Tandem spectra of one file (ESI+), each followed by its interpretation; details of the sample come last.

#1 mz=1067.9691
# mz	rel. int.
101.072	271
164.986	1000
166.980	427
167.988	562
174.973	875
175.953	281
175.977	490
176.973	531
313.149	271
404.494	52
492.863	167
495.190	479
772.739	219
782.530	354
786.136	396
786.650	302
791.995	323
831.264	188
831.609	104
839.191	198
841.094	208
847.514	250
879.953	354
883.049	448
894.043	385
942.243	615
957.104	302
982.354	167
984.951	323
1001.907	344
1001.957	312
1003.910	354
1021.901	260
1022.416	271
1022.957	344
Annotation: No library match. No confident formula. Neutral losses: CH3NO to 1022.957. Low-mass fragments fit 101.072 C4H9N2O+. tR 9.5 min.

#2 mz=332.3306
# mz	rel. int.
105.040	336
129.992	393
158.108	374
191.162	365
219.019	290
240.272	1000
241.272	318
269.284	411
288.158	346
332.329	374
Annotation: Tentatively Benzyl-dimethyl-tetradecylammonium, CCCCCCCCCCCCCC[N+](C)(C)Cc1ccccc1 or a related isomer (C23H42N, [M]+). Much of the strong signal is not assigned to this ion. tR 9.0 min.

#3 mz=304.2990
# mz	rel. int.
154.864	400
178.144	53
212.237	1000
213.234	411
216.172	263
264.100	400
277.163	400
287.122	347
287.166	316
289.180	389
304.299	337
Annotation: Tentative composition C21H38N+. Much of the strong signal is not assigned to this ion. tR 9.1 min.

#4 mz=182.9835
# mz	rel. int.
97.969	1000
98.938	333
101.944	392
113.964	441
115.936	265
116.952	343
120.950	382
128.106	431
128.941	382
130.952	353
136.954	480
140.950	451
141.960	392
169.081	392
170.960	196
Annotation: Reads as inorganic or metal-containing ion. A better scan would help confirm this. (p = 0.73). tR 9.7 min.

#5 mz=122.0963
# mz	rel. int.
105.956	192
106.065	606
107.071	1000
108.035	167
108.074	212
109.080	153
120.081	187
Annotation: Ion formula C8H12N+; adduct and structure open. A better scan would help confirm this. Much of the strong signal is not assigned to this ion. tR 9.0 min.

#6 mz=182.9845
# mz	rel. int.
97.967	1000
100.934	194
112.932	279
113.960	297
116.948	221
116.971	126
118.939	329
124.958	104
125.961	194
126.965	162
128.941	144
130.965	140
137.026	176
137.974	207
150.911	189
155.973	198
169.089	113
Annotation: Reads as inorganic or metal-containing ion. A better scan would help confirm this. (p = 0.71). tR 9.6 min.

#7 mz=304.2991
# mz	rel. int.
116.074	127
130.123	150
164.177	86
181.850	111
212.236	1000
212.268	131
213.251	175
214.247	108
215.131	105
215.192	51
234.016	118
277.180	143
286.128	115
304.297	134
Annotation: Ion formula C21H38N+; adduct and structure open. Much of the strong signal is not assigned to this ion. tR 9.0 min.

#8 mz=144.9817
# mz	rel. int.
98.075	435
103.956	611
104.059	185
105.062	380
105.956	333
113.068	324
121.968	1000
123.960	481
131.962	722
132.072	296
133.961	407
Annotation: Reads as inorganic or metal-containing ion. (p = 0.80). tR 9.0 min.

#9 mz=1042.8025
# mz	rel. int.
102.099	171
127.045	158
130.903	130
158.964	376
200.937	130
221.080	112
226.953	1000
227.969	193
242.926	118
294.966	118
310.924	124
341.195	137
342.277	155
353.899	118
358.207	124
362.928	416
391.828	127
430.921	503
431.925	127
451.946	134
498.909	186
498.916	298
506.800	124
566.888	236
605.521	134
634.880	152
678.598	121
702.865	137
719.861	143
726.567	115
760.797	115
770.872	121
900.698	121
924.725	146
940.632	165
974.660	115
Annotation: Tentative composition C64H109NNaO8+. This ion alone may not settle the call. Much of the strong signal is not assigned to this ion. tR 9.1 min.

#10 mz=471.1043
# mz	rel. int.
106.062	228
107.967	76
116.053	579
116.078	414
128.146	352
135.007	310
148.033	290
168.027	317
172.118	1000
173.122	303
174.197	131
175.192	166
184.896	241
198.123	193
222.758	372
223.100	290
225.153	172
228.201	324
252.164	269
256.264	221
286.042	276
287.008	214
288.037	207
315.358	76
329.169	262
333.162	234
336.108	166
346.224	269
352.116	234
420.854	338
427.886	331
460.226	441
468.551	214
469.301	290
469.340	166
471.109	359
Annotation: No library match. No confident formula. Low-mass fragments fit 174.197 C9H24N3+, 128.146 C8H18N+. tR 9.1 min.

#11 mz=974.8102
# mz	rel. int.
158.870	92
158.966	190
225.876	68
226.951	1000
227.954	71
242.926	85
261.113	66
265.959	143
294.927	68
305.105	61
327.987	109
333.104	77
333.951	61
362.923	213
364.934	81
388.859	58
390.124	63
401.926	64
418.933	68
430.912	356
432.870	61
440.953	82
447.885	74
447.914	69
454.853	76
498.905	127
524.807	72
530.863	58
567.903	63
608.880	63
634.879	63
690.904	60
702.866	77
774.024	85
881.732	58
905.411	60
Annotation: Tentative composition C63H108NO6+. A better scan would help confirm this. Much of the strong signal is not assigned to this ion. tR 9.1 min.

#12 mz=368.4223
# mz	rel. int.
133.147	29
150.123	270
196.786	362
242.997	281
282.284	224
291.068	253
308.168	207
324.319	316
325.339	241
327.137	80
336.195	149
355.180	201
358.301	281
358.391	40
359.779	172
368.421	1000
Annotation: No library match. No confident formula. Low-mass fragments fit 150.123 C5H16N3O2+, 133.147 C5H17N4+. tR 9.1 min.

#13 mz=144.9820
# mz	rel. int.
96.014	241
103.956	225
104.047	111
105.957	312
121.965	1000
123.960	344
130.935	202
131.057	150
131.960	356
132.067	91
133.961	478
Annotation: Reads as inorganic or metal-containing ion. (p = 0.80). tR 9.0 min.

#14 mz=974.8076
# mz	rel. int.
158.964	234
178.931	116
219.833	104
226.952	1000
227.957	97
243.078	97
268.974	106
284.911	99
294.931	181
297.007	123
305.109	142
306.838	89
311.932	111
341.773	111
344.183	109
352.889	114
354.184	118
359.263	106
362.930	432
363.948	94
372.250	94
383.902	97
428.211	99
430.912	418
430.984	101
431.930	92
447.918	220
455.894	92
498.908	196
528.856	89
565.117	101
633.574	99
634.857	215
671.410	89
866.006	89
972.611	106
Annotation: Tentative composition C63H108NO6+. A better scan would help confirm this. Much of the strong signal is not assigned to this ion. tR 9.1 min.

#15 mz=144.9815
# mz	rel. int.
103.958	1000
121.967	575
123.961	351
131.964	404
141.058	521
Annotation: Tentative composition C5H2N2NaS+. A better scan would help confirm this. Much of the strong signal is not assigned to this ion. tR 9.4 min.

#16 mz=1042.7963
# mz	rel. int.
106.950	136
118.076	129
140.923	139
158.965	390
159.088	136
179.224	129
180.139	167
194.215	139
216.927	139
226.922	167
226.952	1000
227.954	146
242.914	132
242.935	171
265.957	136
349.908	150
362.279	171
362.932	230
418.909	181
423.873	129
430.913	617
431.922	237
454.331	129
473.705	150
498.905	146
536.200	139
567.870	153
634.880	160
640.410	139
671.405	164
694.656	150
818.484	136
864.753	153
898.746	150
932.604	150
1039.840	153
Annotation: Tentative composition C64H109NNaO8+. This ion alone may not settle the call. Much of the strong signal is not assigned to this ion. tR 9.1 min.

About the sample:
Acquired on: maXis
Material: natural product library compound MLS001075552
Method: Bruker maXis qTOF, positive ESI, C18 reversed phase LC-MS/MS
Run type: standard
Data set: NIH Natural Products Library
MassIVE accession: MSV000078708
